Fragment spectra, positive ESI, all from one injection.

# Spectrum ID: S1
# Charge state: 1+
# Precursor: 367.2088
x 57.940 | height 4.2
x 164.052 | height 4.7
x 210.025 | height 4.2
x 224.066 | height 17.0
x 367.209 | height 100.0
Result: Best ion formula, uncertain: C18H32NaO6+. (p = 0.64). RT 3.6 min.

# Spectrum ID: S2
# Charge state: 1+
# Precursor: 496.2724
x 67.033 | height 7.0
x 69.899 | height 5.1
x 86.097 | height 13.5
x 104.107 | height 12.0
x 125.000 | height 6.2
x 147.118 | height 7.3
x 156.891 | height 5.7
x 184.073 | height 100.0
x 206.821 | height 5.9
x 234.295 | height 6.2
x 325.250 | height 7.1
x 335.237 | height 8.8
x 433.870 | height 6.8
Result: Fragments with one fitting formula: 104.107 C5H14NO+, 86.097 C5H12N+. RT 3.8 min.

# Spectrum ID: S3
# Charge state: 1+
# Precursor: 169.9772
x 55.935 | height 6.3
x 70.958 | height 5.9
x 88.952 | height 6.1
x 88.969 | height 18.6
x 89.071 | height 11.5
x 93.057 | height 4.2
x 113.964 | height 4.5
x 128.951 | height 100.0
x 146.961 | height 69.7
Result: Likely inorganic or metal-containing ion. (p = 0.80). RT 3.7 min.

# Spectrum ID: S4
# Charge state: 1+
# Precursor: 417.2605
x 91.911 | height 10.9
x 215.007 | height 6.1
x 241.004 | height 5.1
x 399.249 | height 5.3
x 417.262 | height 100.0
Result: Best ion formula, uncertain: C23H38NaO5+. This scan alone may not settle the call. RT 3.5 min.

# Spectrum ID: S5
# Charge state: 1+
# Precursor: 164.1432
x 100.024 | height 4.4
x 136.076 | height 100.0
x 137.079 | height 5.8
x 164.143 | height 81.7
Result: Ion formula C11H18N+; adduct and structure open. RT 3.4 min.

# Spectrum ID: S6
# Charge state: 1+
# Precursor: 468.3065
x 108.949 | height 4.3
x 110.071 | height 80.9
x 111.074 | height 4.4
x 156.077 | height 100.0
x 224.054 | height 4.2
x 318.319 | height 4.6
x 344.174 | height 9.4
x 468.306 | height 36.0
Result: Best ion formula, uncertain: C24H42N3O6+. (p = 0.65). RT 3.6 min.
Peak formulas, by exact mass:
  m/z 468.306 C24H42N3O6+ precursor
  m/z 156.077 C6H10N3O2+
  m/z 110.071 C5H8N3+

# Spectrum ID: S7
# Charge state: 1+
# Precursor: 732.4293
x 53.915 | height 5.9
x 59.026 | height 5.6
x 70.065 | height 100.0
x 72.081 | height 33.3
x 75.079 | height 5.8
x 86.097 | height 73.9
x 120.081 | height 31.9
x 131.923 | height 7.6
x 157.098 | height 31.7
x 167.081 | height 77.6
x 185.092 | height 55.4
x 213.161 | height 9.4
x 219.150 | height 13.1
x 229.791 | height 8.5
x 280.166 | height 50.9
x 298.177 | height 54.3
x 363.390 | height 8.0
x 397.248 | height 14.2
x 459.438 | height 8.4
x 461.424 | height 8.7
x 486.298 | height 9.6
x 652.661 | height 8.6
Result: Ion C36H58N7O9+, likely [M+H]+ of C36H57N7O9; structure open. (p = 0.88). RT 3.6 min.
Peak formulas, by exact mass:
  m/z 397.248 C24H33N2O3+
  m/z 219.150 C13H19N2O+
  m/z 185.092 C8H13N2O3+
  m/z 167.081 C8H11N2O2+
  m/z 157.098 C7H13N2O2+
  m/z 120.081 C8H10N+
  m/z 86.097 C5H12N+
  m/z 72.081 C4H10N+
  m/z 70.065 C4H8N+

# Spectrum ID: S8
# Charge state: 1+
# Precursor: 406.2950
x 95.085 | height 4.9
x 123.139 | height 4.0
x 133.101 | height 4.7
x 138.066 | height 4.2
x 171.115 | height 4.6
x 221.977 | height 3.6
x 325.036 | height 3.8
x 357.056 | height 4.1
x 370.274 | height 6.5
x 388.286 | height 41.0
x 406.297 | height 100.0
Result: Ion formula C24H40NO4+; adduct and structure open. RT 3.7 min.

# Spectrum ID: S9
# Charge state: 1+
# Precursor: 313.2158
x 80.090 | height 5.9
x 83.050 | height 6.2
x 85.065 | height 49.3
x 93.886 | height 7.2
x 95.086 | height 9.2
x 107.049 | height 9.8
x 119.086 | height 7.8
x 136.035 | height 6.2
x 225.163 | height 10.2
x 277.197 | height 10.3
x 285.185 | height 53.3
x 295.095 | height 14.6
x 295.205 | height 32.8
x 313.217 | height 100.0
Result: Tentatively dydrogesterone, CC(=O)C1CCC2C3C=CC4=CC(=O)CCC4(C)C3CCC12C (C21H28O2, [M+H]+). Likely class: Steroids and steroid derivatives. (p = 0.54). RT 3.5 min.
Peak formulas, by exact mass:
  m/z 313.217 C21H29O2+ precursor
  m/z 295.205 C21H27O+ (H2O lost)
  m/z 285.185 C19H25O2+ (C2H4 lost)
  m/z 119.086 C9H11+
  m/z 107.049 C7H7O+
  m/z 95.086 C7H11+
  m/z 85.065 C5H9O+
  m/z 83.050 C5H7O+
Ranked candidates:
  dydrogesterone, CC(=O)C1CCC2C3C=CC4=CC(=O)CCC4(C)C3CCC12C as [M+H]+, p=54%
  CC(=O)C1CCC2C3C(=O)C=C4C=CCCC4(C)C3CCC12C as [M+H]+, p=16%
  C=C1CC2C(CCC3(C)C(C(C)=O)CCC23)C2CCC(=O)C=C12 as [M+H]+, p=5%
  6beta-hydroxyprogesterone, CC(=O)C1CCC2C3CC(O)C4=CC(=O)CCC4(C)C3CCC12C as [M+H-H2O]+, p=4%
  something else, p=21%

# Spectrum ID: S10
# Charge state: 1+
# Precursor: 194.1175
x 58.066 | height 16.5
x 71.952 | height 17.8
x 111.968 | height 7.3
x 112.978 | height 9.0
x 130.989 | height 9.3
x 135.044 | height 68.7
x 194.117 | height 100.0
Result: Ion C11H16NO2+, likely [M]+ of C11H16NO2; structure open. (p = 0.81). RT 3.4 min.
Peak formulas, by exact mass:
  m/z 194.117 C11H16NO2+ precursor
  m/z 135.044 C8H7O2+ (C3H9N lost)
  m/z 58.066 C3H8N+
Ranked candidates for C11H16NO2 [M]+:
  (4-carboxyphenyl)methyl-trimethylazanium, C[N+](C)(C)Cc1ccc(C(=O)O)cc1, p=48%
  (3-carboxyphenyl)methyl-trimethylazanium, C[N+](C)(C)Cc1cccc(C(=O)O)c1, p=3%
  something else, p=49%

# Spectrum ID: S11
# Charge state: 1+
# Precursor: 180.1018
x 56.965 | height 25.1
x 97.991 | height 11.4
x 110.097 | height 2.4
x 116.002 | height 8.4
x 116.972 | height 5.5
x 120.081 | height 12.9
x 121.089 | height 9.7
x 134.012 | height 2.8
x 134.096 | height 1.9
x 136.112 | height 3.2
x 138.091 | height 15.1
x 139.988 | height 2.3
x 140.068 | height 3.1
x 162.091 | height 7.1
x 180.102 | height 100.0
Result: Ion formula C10H14NO2+; adduct and structure open. RT 3.6 min.

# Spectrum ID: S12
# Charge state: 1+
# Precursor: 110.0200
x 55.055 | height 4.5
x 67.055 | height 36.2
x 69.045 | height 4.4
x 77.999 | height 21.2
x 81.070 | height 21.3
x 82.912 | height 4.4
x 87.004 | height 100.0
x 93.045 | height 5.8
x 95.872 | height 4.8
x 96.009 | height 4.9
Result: Likely magnesium adduct ion: MgC2H4N3O+. This scan alone may not settle the call. (p = 0.90). RT 3.6 min.

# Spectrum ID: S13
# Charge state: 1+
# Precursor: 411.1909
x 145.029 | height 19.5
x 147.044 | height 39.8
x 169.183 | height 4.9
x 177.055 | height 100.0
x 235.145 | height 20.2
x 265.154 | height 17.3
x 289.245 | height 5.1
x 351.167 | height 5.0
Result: [M+H]+ of C23H26N2O5, probably COc1cc(C=CC(=O)NCCCCNC(=O)C=Cc2ccc(O)cc2)ccc1O. (p = 0.71). RT 3.7 min.
Peak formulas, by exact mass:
  m/z 265.154 C14H21N2O3+
  m/z 235.145 C13H19N2O2+ (*NCCCCNC(=O)C=Cc1ccc(O)cc1)
  m/z 177.055 C10H9O3+ feruloyl acylium
  m/z 147.044 C9H7O2+ coumaroyl acylium
  m/z 145.029 C9H5O2+
Ranked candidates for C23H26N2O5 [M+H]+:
  COc1cc(C=CC(=O)NCCCCNC(=O)C=Cc2ccc(O)cc2)ccc1O, p=71%
  Coumaroyl feruloylputrescine, COc1cc(C=CC(=O)N(CCCCN)C(=O)C=Cc2ccc(O)cc2)ccc1O, p=4%
  something else, p=25%

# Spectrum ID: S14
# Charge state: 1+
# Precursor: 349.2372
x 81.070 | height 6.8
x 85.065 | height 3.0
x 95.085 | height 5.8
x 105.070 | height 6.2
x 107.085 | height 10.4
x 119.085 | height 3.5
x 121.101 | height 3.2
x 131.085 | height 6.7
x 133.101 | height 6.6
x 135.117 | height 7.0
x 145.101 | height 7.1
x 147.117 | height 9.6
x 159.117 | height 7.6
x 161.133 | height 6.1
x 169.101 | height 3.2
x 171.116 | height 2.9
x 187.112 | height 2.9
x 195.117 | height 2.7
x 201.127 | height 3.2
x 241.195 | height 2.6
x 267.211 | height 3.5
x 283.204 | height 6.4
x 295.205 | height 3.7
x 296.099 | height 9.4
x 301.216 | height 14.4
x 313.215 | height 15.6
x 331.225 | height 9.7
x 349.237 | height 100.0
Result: Tentatively Alfadolone, CC12CC(=O)C3C(CCC4CC(O)CCC43C)C1CCC2C(=O)CO or a related isomer (C21H32O4, [M+H]+). (p = 0.59). RT 3.4 min.
Peak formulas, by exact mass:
  m/z 349.237 C21H33O4+ precursor
  m/z 331.225 C21H31O3+ (H2O lost)
  m/z 313.215 C21H29O2+ (2 H2O lost)
  m/z 301.216 C20H29O2+ (CH4O2 lost)
  m/z 295.205 C21H27O+ (3 H2O lost)
  m/z 267.211 C20H27+ (CH6O4 lost)
  m/z 241.195 C18H25+
  m/z 201.127 C14H17O+
  m/z 187.112 C13H15O+
  m/z 171.116 C13H15+
  m/z 169.101 C13H13+
  m/z 161.133 C12H17+
  m/z 159.117 C12H15+
  m/z 147.117 C11H15+
  m/z 145.101 C11H13+
  m/z 135.117 C10H15+
  m/z 133.101 C10H13+
  m/z 131.085 C10H11+
  m/z 121.101 C9H13+
  m/z 119.085 C9H11+
  m/z 107.085 C8H11+
  m/z 105.070 C8H9+
  m/z 95.085 C7H11+
  m/z 85.065 C5H9O+
  m/z 81.070 C6H9+
Ranked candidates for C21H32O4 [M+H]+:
  Alfadolone, CC12CC(=O)C3C(CCC4CC(O)CCC43C)C1CCC2C(=O)CO, p=21%
  CC1(O)CCC2C(CCC3C2C(=O)CC2(C)C(C(=O)CO)CCC32)C1, p=8%
  CC12CCCCC1CCC1C2C2CC3(C(O)O2)C(C(=O)CO)CCC13, p=7%
  CC(=O)C1(O)CCC2C3CCC4CC(O)CCC4(C)C3C(=O)CC21C, p=5%
  something else, p=59%

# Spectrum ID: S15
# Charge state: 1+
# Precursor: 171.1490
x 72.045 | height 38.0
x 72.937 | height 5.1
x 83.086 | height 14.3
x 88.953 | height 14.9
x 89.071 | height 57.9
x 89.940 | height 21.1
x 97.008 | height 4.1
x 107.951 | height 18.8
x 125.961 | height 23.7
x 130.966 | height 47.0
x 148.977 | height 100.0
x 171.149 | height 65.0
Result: Best ion formula, uncertain: C9H19N2O+. Much of the strong signal is not assigned to this ion. RT 3.4 min.

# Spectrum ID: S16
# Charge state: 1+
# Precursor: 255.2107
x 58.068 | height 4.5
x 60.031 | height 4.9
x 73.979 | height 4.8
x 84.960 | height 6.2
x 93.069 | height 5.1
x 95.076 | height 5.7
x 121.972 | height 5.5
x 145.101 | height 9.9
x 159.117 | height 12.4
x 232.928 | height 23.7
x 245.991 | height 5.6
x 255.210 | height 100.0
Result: Ion formula C19H27+; adduct and structure open. This scan alone may not settle the call. RT 3.5 min.

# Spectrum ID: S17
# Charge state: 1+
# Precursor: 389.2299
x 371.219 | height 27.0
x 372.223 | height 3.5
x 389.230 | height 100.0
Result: Ion C21H34NaO5+, likely [M+Na]+ of C21H34O5; structure open. (p = 0.85). RT 3.4 min.
Peak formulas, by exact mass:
  m/z 389.230 C21H34NaO5+ precursor
  m/z 371.219 C21H32NaO4+ (H2O lost)
Ranked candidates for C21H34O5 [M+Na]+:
  Arbaprostil, CCCCCC(C)(O)C=CC1C(O)CC(=O)C1CC=CCCCC(=O)O, p=44%
  15(R)-15-methyl Prostaglandin D2, CCCCCC(C)(O)C=CC1C(=O)CC(O)C1CC=CCCCC(=O)O, p=8%
  CCCCC(C)C(O)C=CC1C(O)CC(=O)C1CC=CCCCC(=O)O, p=6%
  something else, p=42%

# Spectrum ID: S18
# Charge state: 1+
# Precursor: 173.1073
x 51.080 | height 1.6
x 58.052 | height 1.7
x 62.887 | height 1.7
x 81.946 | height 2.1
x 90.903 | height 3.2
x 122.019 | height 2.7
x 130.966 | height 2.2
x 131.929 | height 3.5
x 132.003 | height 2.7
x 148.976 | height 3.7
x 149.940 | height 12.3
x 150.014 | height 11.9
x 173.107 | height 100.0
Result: Likely inorganic or metal-containing ion. This scan alone may not settle the call. (p = 0.78). RT 3.5 min.

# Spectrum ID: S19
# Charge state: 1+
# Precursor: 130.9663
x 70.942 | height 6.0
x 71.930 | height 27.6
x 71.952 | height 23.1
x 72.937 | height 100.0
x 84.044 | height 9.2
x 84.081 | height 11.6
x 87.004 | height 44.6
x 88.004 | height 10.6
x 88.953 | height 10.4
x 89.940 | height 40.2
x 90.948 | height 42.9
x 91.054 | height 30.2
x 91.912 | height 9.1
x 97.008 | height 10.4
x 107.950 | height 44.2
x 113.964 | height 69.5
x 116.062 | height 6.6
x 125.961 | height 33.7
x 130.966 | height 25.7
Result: Likely inorganic or metal-containing ion. (p = 0.80). RT 3.7 min.

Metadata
Organism: Rattus
Mass spectrometer: Q Exactive
Preparation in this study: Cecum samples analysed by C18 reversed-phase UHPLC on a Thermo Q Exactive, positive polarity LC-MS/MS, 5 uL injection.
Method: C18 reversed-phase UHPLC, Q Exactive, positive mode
Material: cecum
Data set: SEED - Rat Cecum
MassIVE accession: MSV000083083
